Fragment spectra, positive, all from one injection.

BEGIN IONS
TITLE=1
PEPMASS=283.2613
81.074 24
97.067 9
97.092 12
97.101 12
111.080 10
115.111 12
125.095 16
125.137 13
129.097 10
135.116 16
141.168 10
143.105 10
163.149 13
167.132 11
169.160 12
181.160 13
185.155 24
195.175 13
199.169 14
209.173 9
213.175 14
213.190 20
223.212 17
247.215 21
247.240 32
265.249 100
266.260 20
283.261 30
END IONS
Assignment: The ion is C18H35O2+. tR 6.4 min.

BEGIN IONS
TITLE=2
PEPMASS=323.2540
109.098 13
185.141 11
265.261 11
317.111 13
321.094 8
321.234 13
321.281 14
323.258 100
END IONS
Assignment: Best ion formula, uncertain: C20H35O3+. This scan alone may not settle the call. tR 6.4 min.

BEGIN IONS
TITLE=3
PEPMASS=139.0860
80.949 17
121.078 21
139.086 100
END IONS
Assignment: Best ion formula, uncertain: C7H11N2O+. This scan alone may not settle the call. tR 6.5 min.

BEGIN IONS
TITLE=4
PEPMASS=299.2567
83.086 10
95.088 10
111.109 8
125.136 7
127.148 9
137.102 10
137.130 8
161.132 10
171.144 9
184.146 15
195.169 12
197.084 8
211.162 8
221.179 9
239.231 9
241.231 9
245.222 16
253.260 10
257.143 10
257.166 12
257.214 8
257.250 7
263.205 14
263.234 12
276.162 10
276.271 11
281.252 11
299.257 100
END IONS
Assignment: Best ion formula, uncertain: C18H35O3+. tR 6.6 min.

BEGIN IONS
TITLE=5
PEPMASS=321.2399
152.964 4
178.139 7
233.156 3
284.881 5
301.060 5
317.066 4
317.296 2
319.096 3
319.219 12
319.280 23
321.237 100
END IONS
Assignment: Best ion formula, uncertain: C18H34NaO3+. Another ion of the same compound would help confirm this. tR 6.7 min.

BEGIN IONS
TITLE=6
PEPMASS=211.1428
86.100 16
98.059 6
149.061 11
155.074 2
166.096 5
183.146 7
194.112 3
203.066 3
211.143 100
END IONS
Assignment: Best ion formula, uncertain: C11H19N2O2+. tR 6.7 min.

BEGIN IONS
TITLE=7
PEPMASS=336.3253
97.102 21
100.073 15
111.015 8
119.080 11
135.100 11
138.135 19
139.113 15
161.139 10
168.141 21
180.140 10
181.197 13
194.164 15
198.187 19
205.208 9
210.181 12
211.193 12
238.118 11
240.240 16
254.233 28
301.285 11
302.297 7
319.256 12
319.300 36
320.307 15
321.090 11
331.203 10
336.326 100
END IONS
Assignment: Best ion formula, uncertain: C22H42NO+. This scan alone may not settle the call. tR 6.8 min.

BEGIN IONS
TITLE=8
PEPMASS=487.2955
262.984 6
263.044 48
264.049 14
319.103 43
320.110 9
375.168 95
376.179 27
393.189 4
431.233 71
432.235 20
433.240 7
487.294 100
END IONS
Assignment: Best ion formula, uncertain: C29H44O4P+. This scan alone may not settle the call. tR 6.9 min.
Candidates for C29H43O4P [M+H]+, with the chance of each: CC(C)(C)c1cc2c(c(C(C)(C)C)c1)OP(=O)(O)Oc1c(cc(C(C)(C)C)cc1C(C)(C)C)C2 (24%); not listed (76%)
Fragment ions: 263.044: C13H12O4P+; 375.168: C21H28O4P+; 431.233: C25H36O4P+ loss of C4H8; 487.294: C29H44O4P+ (precursor)

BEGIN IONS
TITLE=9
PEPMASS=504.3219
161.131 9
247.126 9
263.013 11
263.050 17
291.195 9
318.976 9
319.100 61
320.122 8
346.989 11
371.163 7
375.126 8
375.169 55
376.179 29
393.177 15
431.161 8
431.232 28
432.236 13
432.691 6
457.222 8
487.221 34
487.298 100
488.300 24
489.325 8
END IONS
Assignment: Best ion formula, uncertain: C29H47NO4P+. Another ion of the same compound would help confirm this. tR 6.9 min.
Fragment ions: 161.131: C12H17+; 375.169: C21H28O4P+; 431.232: C25H36O4P+ loss of C4H11N; 487.298: C29H44O4P+ loss of NH3

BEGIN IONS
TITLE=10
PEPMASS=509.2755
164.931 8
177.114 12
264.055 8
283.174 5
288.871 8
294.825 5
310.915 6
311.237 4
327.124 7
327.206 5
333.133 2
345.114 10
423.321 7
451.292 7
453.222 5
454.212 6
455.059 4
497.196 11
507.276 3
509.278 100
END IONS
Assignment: Best ion formula, uncertain: C29H43NaO4P+. Another ion of the same compound would help confirm this. tR 6.9 min.

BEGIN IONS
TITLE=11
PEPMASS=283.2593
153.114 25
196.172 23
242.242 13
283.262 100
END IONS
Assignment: Best ion formula, uncertain: C18H35O2+. This scan alone may not settle the call. tR 6.9 min.

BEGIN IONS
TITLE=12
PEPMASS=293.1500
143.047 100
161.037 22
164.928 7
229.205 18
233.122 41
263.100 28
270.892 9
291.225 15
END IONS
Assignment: Ion C18H22NaO2+, likely [M+Na]+ of C18H22O2; structure open. Class: Benzene and substituted derivatives. Another ion of the same compound would help confirm this. tR 6.9 min.

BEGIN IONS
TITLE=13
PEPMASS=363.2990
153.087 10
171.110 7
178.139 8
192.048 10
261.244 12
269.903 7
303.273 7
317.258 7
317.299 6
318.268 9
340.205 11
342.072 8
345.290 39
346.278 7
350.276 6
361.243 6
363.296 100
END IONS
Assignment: Candidate ion formulas, none certain: C22H39N2O2+ (32% of fragment height). If right, neutral C22H38N2O2, [M+H]+. Under C22H39N2O2+: main product ions: 345.290 C22H37N2O+, 317.258 C20H33N2O+. Precursor loses H2O to 345.290, C2H6O to 317.258. tR 7.0 min.

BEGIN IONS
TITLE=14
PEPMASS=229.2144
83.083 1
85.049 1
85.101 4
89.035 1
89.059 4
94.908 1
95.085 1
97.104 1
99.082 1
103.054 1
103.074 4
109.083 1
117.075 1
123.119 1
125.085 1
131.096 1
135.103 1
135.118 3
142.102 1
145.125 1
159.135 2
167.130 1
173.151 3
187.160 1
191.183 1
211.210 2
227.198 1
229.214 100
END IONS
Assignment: Best ion formula, uncertain: C14H29O2+. tR 7.0 min.

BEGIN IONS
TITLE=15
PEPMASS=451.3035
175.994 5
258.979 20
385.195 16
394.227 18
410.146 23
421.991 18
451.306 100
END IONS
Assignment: Best ion formula, uncertain: C24H44NaO6+. Another ion of the same compound would help confirm this. tR 7.0 min.

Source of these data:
Sample origin: Staphylococcus warneri
Instrument: maXis
Sample metadata: setting: healthy human skin isolate; extract: methanol; medium: Tryptic Soy Broth; material: bacterial culture supernatant extract
Title: Staphylococcus healthy skin isolates
MassIVE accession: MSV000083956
